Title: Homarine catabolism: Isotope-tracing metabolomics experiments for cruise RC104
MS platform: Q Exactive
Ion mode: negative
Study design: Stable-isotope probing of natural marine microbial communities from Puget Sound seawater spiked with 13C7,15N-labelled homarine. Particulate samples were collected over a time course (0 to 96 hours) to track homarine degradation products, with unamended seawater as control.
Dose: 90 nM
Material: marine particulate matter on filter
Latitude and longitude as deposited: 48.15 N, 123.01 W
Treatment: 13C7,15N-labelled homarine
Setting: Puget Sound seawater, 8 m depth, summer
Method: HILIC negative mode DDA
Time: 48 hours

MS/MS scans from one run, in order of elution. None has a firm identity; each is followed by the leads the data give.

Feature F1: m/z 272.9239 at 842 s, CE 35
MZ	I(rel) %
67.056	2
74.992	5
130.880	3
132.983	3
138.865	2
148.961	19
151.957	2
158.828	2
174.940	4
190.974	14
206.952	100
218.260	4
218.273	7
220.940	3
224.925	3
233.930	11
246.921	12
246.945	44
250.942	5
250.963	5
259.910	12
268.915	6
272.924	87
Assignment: Reads as inorganic or metal-containing ion. (p = 0.80)

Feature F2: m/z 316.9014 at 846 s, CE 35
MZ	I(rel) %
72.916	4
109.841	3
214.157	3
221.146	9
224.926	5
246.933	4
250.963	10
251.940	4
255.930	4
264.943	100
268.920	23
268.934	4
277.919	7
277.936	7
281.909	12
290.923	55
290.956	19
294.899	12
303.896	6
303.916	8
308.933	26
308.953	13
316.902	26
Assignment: Reads as inorganic or metal-containing ion. (p = 0.80)

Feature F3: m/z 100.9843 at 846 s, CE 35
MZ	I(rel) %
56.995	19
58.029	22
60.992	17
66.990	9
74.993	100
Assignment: Losses from the precursor: CO2 to 56.995. No formula scored well. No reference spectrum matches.
